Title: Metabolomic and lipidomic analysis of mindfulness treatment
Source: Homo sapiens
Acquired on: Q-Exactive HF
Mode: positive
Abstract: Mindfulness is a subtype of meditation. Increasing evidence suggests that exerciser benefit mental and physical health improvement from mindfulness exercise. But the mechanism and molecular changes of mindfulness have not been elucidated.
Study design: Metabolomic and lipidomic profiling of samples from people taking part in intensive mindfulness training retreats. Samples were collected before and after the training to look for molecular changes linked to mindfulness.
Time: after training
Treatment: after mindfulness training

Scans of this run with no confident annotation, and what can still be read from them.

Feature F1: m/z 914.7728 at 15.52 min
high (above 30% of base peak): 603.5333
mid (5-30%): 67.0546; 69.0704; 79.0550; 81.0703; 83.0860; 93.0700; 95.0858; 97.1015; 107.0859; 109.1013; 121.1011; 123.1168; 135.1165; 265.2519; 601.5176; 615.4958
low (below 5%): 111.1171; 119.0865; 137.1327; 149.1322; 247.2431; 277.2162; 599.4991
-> Tentative composition C57H104NO7+.
Peak formulas, by exact mass: 603.5333 C39H71O4+; 601.5176 C39H69O4+; 265.2519 C18H33O+; 149.1322 C11H17+; 135.1165 C10H15+; 123.1168 C9H15+; 121.1011 C9H13+; 109.1013 C8H13+; 107.0859 C8H11+; 97.1015 C7H13+; 95.0858 C7H11+; 93.0700 C7H9+; 83.0860 C6H11+; 81.0703 C6H9+; 79.0550 C6H7+; 69.0704 C5H9+; 67.0546 C5H7+

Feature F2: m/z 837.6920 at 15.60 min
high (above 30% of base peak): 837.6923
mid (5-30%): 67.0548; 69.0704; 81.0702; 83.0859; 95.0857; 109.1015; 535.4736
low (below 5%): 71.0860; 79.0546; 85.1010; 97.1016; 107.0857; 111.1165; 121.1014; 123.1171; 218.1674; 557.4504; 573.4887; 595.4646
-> Tentative composition C52H94NaO6+.
Peak formulas, by exact mass: 837.6923 C52H94NaO6+ (precursor); 535.4736 C34H63O4+; 218.1674 C15H22O+•; 123.1171 C9H15+; 121.1014 C9H13+; 111.1165 C8H15+; 109.1015 C8H13+; 107.0857 C8H11+; 97.1016 C7H13+; 95.0857 C7H11+; 85.1010 C6H13+; 83.0859 C6H11+; 81.0702 C6H9+; 79.0546 C6H7+; 71.0860 C5H11+; 69.0704 C5H9+; 67.0548 C5H7+

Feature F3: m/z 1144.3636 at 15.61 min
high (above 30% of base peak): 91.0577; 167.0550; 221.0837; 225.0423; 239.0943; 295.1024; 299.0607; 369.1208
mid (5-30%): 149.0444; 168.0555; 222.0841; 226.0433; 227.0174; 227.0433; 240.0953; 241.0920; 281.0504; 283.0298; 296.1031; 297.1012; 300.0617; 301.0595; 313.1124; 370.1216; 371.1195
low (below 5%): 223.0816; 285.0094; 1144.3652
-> Reads as siloxane background ion.

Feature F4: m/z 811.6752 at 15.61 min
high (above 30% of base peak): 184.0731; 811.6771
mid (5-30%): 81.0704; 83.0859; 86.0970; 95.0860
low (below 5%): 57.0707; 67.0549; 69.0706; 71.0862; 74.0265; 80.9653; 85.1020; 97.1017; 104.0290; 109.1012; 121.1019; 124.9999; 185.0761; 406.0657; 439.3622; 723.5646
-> Fragments with one fitting formula: 109.1012 C8H13+, 97.1017 C7H13+, 95.0860 C7H11+, 86.0970 C5H12N+, 83.0859 C6H11+, 81.0704 C6H9+, 71.0862 C5H11+, 69.0706 C5H9+, 67.0549 C5H7+, 57.0707 C4H9+. No confident formula. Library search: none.

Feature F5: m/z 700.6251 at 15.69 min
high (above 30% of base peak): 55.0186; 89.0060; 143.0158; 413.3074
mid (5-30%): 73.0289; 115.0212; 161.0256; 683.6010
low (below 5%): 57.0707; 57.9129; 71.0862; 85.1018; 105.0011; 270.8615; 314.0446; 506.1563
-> Fragments with one fitting formula: 73.0289 C3H5O2+, 55.0186 C3H3O+. Candidate ion formulas, none certain: C42H86NO4S+ (score 0.13, explains 78%). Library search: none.

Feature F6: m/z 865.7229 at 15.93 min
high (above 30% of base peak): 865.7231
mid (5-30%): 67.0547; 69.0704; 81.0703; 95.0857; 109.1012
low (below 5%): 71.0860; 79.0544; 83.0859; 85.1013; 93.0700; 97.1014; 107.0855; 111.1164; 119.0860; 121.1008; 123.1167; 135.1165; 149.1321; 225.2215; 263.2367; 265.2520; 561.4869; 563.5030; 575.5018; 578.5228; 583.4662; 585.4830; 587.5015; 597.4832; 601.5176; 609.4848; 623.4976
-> C54H98NaO6+; most likely C54H98O6 as [M+Na]+. No structure assigned. Class: Glycerolipids.
Peak formulas, by exact mass: 865.7231 C54H98NaO6+ (precursor); 609.4848 C38H66NaO4+; 597.4832 C37H66NaO4+; 585.4830 C36H66NaO4+; 265.2520 C18H33O+; 263.2367 C18H31O+; 225.2215 C15H29O+; 149.1321 C11H17+; 135.1165 C10H15+; 123.1167 C9H15+; 121.1008 C9H13+; 119.0860 C9H11+; 111.1164 C8H15+; 109.1012 C8H13+; 107.0855 C8H11+; 97.1014 C7H13+; 95.0857 C7H11+; 93.0700 C7H9+; 85.1013 C6H13+; 83.0859 C6H11+; 81.0703 C6H9+; 79.0544 C6H7+; 71.0860 C5H11+; 69.0704 C5H9+; 67.0547 C5H7+

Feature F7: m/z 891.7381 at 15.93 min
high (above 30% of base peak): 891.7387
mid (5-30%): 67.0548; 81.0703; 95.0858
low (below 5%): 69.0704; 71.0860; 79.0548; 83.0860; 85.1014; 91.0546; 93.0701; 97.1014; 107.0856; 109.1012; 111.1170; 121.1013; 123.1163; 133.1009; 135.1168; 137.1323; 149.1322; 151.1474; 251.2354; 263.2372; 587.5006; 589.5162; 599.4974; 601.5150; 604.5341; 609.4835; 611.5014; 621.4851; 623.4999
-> Tentative composition C56H100NaO6+.
Peak formulas, by exact mass: 891.7387 C56H100NaO6+ (precursor); 623.4999 C39H68NaO4+; 621.4851 C39H66NaO4+; 609.4835 C38H66NaO4+; 601.5150 C37H70NaO4+; 589.5162 C36H70NaO4+; 587.5006 C36H68NaO4+; 263.2372 C18H31O+; 251.2354 C15H32NaO+; 151.1474 C11H19+; 149.1322 C11H17+; 137.1323 C10H17+; 135.1168 C10H15+; 133.1009 C10H13+; 123.1163 C9H15+; 121.1013 C9H13+; 111.1170 C8H15+; 109.1012 C8H13+; 107.0856 C8H11+; 97.1014 C7H13+; 95.0858 C7H11+; 93.0701 C7H9+; 91.0546 C7H7+; 85.1014 C6H13+; 83.0860 C6H11+; 81.0703 C6H9+; 79.0548 C6H7+; 71.0860 C5H11+; 69.0704 C5H9+; 67.0548 C5H7+

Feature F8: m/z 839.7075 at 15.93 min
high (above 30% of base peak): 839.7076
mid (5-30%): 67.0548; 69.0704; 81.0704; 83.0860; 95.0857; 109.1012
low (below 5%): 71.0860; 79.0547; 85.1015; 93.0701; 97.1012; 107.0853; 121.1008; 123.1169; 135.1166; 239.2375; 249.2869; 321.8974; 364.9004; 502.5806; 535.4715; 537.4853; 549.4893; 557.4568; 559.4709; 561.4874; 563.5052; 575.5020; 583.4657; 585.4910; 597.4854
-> C52H96NaO6+; most likely C52H96O6 as [M+Na]+. No structure assigned. Class: Glycerolipids.
Peak formulas, by exact mass: 839.7076 C52H96NaO6+ (precursor); 597.4854 C37H66NaO4+; 585.4910 C38H65O4+; 563.5052 C36H67O4+; 549.4893 C35H65O4+; 537.4853 C32H66NaO4+; 239.2375 C16H31O+; 135.1166 C10H15+; 123.1169 C9H15+; 121.1008 C9H13+; 109.1012 C8H13+; 107.0853 C8H11+; 97.1012 C7H13+; 95.0857 C7H11+; 93.0701 C7H9+; 85.1015 C6H13+; 83.0860 C6H11+; 81.0704 C6H9+; 79.0547 C6H7+; 71.0860 C5H11+; 69.0704 C5H9+; 67.0548 C5H7+

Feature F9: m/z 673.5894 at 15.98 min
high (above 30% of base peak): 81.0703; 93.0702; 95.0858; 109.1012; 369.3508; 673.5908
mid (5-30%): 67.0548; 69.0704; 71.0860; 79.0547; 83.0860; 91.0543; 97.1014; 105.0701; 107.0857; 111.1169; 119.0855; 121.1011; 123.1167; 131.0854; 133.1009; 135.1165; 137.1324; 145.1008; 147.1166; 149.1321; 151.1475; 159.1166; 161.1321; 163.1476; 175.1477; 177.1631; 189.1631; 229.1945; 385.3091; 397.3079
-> Likely the lipid CE 20:4 (C47H76O2, [M+H]+).
Peak formulas, by exact mass: 673.5908 C47H77O2+ (precursor); 385.3091 C26H41O2+; 369.3508 C27H45+; 229.1945 C17H25+; 189.1631 C14H21+; 177.1631 C13H21+; 175.1477 C13H19+; 163.1476 C12H19+; 161.1321 C12H17+; 159.1166 C12H15+; 151.1475 C11H19+; 149.1321 C11H17+; 147.1166 C11H15+; 145.1008 C11H13+; 137.1324 C10H17+; 135.1165 C10H15+; 133.1009 C10H13+; 131.0854 C10H11+; 123.1167 C9H15+; 121.1011 C9H13+; 119.0855 C9H11+; 111.1169 C8H15+; 109.1012 C8H13+; 107.0857 C8H11+; 105.0701 C8H9+; 97.1014 C7H13+; 95.0858 C7H11+; 93.0702 C7H9+; 91.0543 C7H7+; 83.0860 C6H11+; 81.0703 C6H9+; 79.0547 C6H7+; 71.0860 C5H11+; 69.0704 C5H9+; 67.0548 C5H7+

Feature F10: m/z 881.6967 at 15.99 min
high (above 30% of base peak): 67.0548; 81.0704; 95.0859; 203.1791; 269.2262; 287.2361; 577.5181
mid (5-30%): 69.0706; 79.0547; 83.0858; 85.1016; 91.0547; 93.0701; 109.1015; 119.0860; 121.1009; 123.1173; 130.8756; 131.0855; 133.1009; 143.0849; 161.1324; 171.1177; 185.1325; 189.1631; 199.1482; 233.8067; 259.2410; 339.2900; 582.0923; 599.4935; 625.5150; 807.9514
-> Tentative composition C54H98KO6+.
Peak formulas, by exact mass: 625.5150 C36H74KO5+; 577.5181 C37H69O4+; 339.2900 C21H39O3+; 287.2361 C20H31O+; 269.2262 C20H29+; 259.2410 C19H31+; 203.1791 C15H23+; 199.1482 C15H19+; 189.1631 C14H21+; 185.1325 C14H17+; 171.1177 C13H15+; 161.1324 C12H17+; 143.0849 C11H11+; 133.1009 C10H13+; 131.0855 C10H11+; 123.1173 C9H15+; 121.1009 C9H13+; 119.0860 C9H11+; 109.1015 C8H13+; 95.0859 C7H11+; 93.0701 C7H9+; 91.0547 C7H7+; 85.1016 C6H13+; 83.0858 C6H11+; 81.0704 C6H9+; 79.0547 C6H7+; 69.0706 C5H9+; 67.0548 C5H7+

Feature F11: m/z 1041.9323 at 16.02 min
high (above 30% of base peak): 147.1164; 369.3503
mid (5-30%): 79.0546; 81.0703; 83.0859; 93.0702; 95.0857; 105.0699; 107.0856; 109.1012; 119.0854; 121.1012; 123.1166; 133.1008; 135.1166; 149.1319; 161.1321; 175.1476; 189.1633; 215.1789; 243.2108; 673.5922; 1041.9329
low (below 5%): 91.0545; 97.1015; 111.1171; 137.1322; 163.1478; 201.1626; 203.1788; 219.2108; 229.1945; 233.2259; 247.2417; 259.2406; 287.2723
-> Fragments with one fitting formula: 161.1321 C12H17+, 149.1319 C11H17+, 147.1164 C11H15+, 135.1166 C10H15+, 133.1008 C10H13+, 123.1166 C9H15+, 121.1012 C9H13+, 119.0854 C9H11+, 109.1012 C8H13+, 107.0856 C8H11+, 105.0699 C8H9+, 95.0857 C7H11+, 93.0702 C7H9+, 83.0859 C6H11+, 81.0703 C6H9+, 79.0546 C6H7+. No confident formula. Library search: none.

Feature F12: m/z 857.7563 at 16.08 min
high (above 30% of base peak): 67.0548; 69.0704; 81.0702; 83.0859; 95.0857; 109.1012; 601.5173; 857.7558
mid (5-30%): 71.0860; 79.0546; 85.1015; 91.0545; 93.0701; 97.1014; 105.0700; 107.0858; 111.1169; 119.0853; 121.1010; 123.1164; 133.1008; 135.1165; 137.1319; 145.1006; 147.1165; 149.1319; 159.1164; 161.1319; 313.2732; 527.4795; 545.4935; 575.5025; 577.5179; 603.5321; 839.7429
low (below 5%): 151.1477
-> C55H101O6+; most likely C55H100O6 as [M+H]+. No structure assigned.
Peak formulas, by exact mass: 857.7558 C55H101O6+ (precursor); 601.5173 C39H69O4+; 577.5179 C37H69O4+; 575.5025 C37H67O4+; 545.4935 C36H65O3+; 313.2732 C19H37O3+; 161.1319 C12H17+; 159.1164 C12H15+; 151.1477 C11H19+; 149.1319 C11H17+; 147.1165 C11H15+; 145.1006 C11H13+; 137.1319 C10H17+; 135.1165 C10H15+; 133.1008 C10H13+; 123.1164 C9H15+; 121.1010 C9H13+; 119.0853 C9H11+; 111.1169 C8H15+; 109.1012 C8H13+; 107.0858 C8H11+; 105.0700 C8H9+; 97.1014 C7H13+; 95.0857 C7H11+; 93.0701 C7H9+; 91.0545 C7H7+; 85.1015 C6H13+; 83.0859 C6H11+; 81.0702 C6H9+; 79.0546 C6H7+; 71.0860 C5H11+; 69.0704 C5H9+; 67.0548 C5H7+

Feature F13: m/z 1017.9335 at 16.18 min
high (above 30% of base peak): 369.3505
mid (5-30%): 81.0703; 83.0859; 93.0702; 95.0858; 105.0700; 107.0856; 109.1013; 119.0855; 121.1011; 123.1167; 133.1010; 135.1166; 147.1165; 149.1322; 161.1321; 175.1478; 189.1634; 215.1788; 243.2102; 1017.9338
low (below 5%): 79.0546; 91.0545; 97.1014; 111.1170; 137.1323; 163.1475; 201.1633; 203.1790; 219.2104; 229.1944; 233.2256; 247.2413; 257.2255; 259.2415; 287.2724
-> Fragments with one fitting formula: 161.1321 C12H17+, 149.1322 C11H17+, 147.1165 C11H15+, 135.1166 C10H15+, 133.1010 C10H13+, 123.1167 C9H15+, 121.1011 C9H13+, 119.0855 C9H11+, 109.1013 C8H13+, 107.0856 C8H11+, 105.0700 C8H9+, 95.0858 C7H11+, 93.0702 C7H9+, 83.0859 C6H11+, 81.0703 C6H9+. No confident formula. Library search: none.

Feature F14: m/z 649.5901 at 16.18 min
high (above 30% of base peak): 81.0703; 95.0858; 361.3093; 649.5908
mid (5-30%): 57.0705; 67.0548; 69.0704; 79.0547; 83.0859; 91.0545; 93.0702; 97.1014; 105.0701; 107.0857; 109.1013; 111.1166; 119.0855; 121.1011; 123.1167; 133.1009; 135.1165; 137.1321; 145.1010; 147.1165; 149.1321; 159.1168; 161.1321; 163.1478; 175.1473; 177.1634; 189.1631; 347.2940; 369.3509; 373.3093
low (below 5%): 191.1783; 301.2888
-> A weak lead: CE 18:2, C45H76O2, [M+H]+.
Peak formulas, by exact mass: 649.5908 C45H77O2+ (precursor); 373.3093 C25H41O2+; 369.3509 C27H45+; 361.3093 C24H41O2+; 347.2940 C23H39O2+; 301.2888 C22H37+; 189.1631 C14H21+; 177.1634 C13H21+; 163.1478 C12H19+; 161.1321 C12H17+; 159.1168 C12H15+; 149.1321 C11H17+; 147.1165 C11H15+; 145.1010 C11H13+; 137.1321 C10H17+; 135.1165 C10H15+; 133.1009 C10H13+; 123.1167 C9H15+; 121.1011 C9H13+; 119.0855 C9H11+; 111.1166 C8H15+; 109.1013 C8H13+; 107.0857 C8H11+; 105.0701 C8H9+; 97.1014 C7H13+; 95.0858 C7H11+; 93.0702 C7H9+; 91.0545 C7H7+; 83.0859 C6H11+; 81.0703 C6H9+; 79.0547 C6H7+; 69.0704 C5H9+; 67.0548 C5H7+; 57.0705 C4H9+

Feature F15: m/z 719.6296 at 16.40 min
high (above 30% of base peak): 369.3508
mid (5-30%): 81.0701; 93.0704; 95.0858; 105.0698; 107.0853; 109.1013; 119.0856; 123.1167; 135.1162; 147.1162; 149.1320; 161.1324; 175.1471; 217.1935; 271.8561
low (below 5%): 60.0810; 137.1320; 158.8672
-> [M+H]+ of C49H82O3; a weak lead is CCCCCc1oc(CCCCCCCCCCC(=O)OC2CCC3(C)C(=CCC4C3CCC3(C)C(C(C)CCCC(C)C)CCC43)C2)c(C)c1C or something close to it. Class: Steroids and steroid derivatives.
Peak formulas, by exact mass: 369.3508 C27H45+; 161.1324 C12H17+; 149.1320 C11H17+; 147.1162 C11H15+; 137.1320 C10H17+; 135.1162 C10H15+; 123.1167 C9H15+; 119.0856 C9H11+; 109.1013 C8H13+; 107.0853 C8H11+; 105.0698 C8H9+; 95.0858 C7H11+; 93.0704 C7H9+; 81.0701 C6H9+
Chance of each structure for C49H82O3 [M+H]+: CCCCCc1oc(CCCCCCCCCCC(=O)OC2CCC3(C)C(=CCC4C3CCC3(C)C(C(C)CCCC(C)C)CCC43)C2)c(C)c1C 0.22; CCCc1oc(CCCCCCCCCCCCC(=O)OC2CCC3(C)C(=CCC4C3CCC3(C)C(C(C)CCCC(C)C)CCC43)C2)c(C)c1C 0.11; none of these 0.67
